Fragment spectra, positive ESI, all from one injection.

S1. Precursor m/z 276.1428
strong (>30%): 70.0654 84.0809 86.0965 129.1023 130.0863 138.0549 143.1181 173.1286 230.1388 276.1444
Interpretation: Composition C12H22NO6+; not identified further. A better scan would help confirm this. Eluted at 0.4 min.
Candidates for C12H23NO7 [M+H-H2O]+, with the chance of each: CC(C)CC(NC(C=O)C(O)C(O)C(O)CO)C(=O)O 0.20 | CC(C)CC(NCC(=O)C(O)C(O)C(O)CO)C(=O)O 0.05 | none of these 0.75
Peak assignments: 70.0654 = C4H8N+ | 84.0809 = C5H10N+ (C7H12O6 lost) | 86.0965 = C5H12N+ (C7H10O6 lost) | 130.0863 = C6H12NO2+ (C6H10O4 lost) | 138.0549 = C7H8NO2+ (C5H14O4 lost) | 230.1388 = C11H20NO4+ (CH2O2 lost) | 276.1444 = C12H22NO6+ precursor

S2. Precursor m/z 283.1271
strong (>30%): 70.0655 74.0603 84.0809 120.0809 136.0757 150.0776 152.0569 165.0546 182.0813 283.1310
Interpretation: Low-mass fragments fit 150.0776 C6H8N5+, 136.0757 C8H10NO+, 120.0809 C8H10N+, 84.0809 C5H10N+, 74.0603 C3H8NO+, 70.0655 C4H8N+. Often a marker: 136.0757 (tyrosine immonium), 120.0809 (phenylalanine immonium), 84.0809 (lysine or pipecolate immonium); isomers are possible. Eluted at 0.4 min.

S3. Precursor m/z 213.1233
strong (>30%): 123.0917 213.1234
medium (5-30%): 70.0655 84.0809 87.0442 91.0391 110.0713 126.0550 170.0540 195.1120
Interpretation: Likely formula C10H16N2O3 ([M+H]+, ion C10H17N2O3+). Eluted at 0.3 min.
Candidates for C10H16N2O3 [M+H]+, with the chance of each: Pro-Pro, O=C(O)C1CCCN1C(=O)C1CCCN1 0.45 | none of these 0.55
Peak assignments: 70.0655 = C4H8N+ (C6H9NO3 lost) | 84.0809 = C5H10N+ (C5H7NO3 lost) | 87.0442 = C4H7O2+ (C6H10N2O lost) | 91.0391 = C3H7O3+ (C7H10N2 lost) | 123.0917 = C7H11N2+ (C3H6O3 lost) | 126.0550 = C6H8NO2+ (C4H9NO lost) | 195.1120 = C10H15N2O2+ (H2O lost) | 213.1234 = C10H17N2O3+ precursor

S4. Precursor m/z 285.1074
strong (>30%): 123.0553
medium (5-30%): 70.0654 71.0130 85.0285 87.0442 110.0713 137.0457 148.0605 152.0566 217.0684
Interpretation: Likely formula C12H17N2O6 ([M]+, ion C12H17N2O6+). Eluted at 0.3 min.
Candidates for C12H17N2O6 [M]+, with the chance of each: NC(=O)c1ccc[n+](C2OC(CO)C(O)C(O)C2O)c1 (in silico) 0.21 | none of these 0.79
Peak assignments: 70.0654 = C4H8N+ | 71.0130 = C3H3O2+ | 85.0285 = C4H5O2+ | 87.0442 = C4H7O2+ (C8H10N2O4 lost) | 123.0553 = C6H7N2O+ (C6H10O5 lost) | 148.0605 = C5H10NO4+ (C7H7NO2 lost)

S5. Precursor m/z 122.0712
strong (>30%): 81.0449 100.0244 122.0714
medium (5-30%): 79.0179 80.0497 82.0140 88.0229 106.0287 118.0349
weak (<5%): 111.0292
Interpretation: Tentative composition C6H8N3+. This ion alone may not settle the call. Eluted at 0.2 min.

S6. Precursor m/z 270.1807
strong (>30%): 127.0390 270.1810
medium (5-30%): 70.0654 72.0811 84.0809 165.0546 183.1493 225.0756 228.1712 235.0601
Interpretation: Mass differences fit C2H2O to 228.1712. Low-mass fragments fit 127.0390 C6H7O3+, 84.0809 C5H10N+, 72.0811 C4H10N+, 70.0654 C4H8N+. Often a marker: 84.0809 (lysine or pipecolate immonium), 70.0654 (proline immonium); isomers are possible. Eluted at 0.5 min.

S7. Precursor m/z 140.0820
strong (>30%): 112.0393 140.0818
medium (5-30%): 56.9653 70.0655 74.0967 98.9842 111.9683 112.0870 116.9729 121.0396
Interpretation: Likely formula C6H9N3O ([M+H]+, ion C6H10N3O+). Eluted at 0.4 min.

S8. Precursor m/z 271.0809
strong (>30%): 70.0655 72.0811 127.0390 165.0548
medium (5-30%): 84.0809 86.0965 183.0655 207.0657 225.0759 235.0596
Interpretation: Mass differences fit 2 H2O to 235.0596, CH2O2 to 225.0759, CH2O2 + H2O to 207.0657. Low-mass fragments fit 127.0390 C6H7O3+, 84.0809 C5H10N+, 70.0655 C4H8N+. Often a marker: 84.0809 (lysine or pipecolate immonium), 70.0655 (proline immonium); isomers are possible. Ranked ion formulas (unconfirmed): C6H16N4O6P+ 0.12. Eluted at 0.5 min.

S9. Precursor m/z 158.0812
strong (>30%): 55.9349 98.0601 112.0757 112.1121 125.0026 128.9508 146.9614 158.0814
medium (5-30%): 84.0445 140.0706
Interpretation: Likely formula C7H11NO3 ([M+H]+, ion C7H12NO3+). Eluted at 0.5 min.

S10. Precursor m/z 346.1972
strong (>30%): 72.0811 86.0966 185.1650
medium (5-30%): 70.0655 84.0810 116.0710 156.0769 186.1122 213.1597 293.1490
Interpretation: Likely formula C15H27N3O6 ([M+H]+, ion C15H28N3O6+). Eluted at 0.5 min.
Candidates for C15H27N3O6 [M+H]+, with the chance of each: Val-Leu-Asp, CC(C)CC(NC(=O)C(N)C(C)C)C(=O)NC(CC(=O)O)C(=O)O 0.11 | Val-Ile-Asp, CCC(C)C(NC(=O)C(N)C(C)C)C(=O)NC(CC(=O)O)C(=O)O 0.05 | Leu-Val-Asp, CC(C)CC(N)C(=O)NC(C(=O)NC(CC(=O)O)C(=O)O)C(C)C 0.03 | none of these 0.81
Peak assignments: 70.0655 = C4H8N+ | 72.0811 = C4H10N+ | 84.0810 = C5H10N+ | 86.0966 = C5H12N+ | 116.0710 = C5H10NO2+ | 156.0769 = C6H10N3O2+ (C9H18O4 lost) | 185.1650 = C10H21N2O+ (C5H7NO5 lost) | 186.1122 = C9H16NO3+ (C6H12N2O3 lost) | 213.1597 = C11H21N2O2+ (C4H7NO4 lost) | 293.1490 = C15H21N2O4+ (2 H2O + NH3 lost)

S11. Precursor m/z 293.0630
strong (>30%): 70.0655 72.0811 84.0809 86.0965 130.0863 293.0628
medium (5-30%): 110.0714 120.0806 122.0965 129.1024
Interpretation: Low-mass fragments fit 130.0863 C6H12NO2+, 129.1024 C6H13N2O+, 110.0714 C5H8N3+, 86.0965 C5H12N+, 84.0809 C5H10N+, 72.0811 C4H10N+, 70.0655 C4H8N+. Often a marker: 110.0714 (histidine immonium), 86.0965 (leucine or isoleucine immonium), 84.0809 (lysine or pipecolate immonium); isomers are possible. Eluted at 0.6 min.

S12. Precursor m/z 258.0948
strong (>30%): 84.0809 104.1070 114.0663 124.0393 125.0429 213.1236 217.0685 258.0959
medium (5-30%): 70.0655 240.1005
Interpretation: Tentative composition C9H17NNaO6+. This ion alone may not settle the call. Eluted at 0.3 min.
Peak assignments: 70.0655 = C4H8N+ (C5H9NaO6 lost) | 84.0809 = C5H10N+ (C4H7NaO6 lost) | 104.1070 = C5H14NO+ (C4H3NaO5 lost) | 124.0393 = C6H6NO2+ (C3H11NaO4 lost) | 217.0685 = C7H14NaO6+ (C2H3N lost) | 258.0959 = C9H17NNaO6+ precursor

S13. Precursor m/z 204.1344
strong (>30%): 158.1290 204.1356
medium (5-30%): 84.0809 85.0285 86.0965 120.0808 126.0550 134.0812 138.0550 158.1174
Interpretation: Tentative composition C8H18N3O3+. This spectrum alone may not be enough to confirm it. Eluted at 0.3 min.
Peak assignments: 84.0809 = C5H10N+ (C3H8N2O3 lost) | 85.0285 = C4H5O2+ (C4H13N3O lost) | 86.0965 = C5H12N+ (C3H6N2O3 lost) | 126.0550 = C6H8NO2+ (C2H10N2O lost) | 134.0812 = C5H12NO3+ (C3H6N2 lost) | 158.1290 = C7H16N3O+ (CH2O2 lost) | 204.1356 = C8H18N3O3+ precursor

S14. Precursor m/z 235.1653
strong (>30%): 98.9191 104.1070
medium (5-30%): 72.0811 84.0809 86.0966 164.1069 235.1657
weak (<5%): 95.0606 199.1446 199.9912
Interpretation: Likely formula C10H22N2O4 ([M+H]+, ion C10H23N2O4+). Some main peaks are unassigned, so the spectrum may be mixed. Eluted at 0.2 min.

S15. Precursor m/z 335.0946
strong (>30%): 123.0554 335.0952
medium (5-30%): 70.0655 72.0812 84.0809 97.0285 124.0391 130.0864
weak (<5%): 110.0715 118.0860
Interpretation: Low-mass fragments fit 130.0864 C6H12NO2+, 123.0554 C6H7N2O+, 118.0860 C5H12NO2+, 97.0285 C5H5O2+, 84.0809 C5H10N+, 72.0812 C4H10N+, 70.0655 C4H8N+. Often a marker: 84.0809 (lysine or pipecolate immonium), 70.0655 (proline immonium); isomers are possible. Ranked ion formulas (unconfirmed): C9H15N6O8+ 0.17. Eluted at 0.3 min.
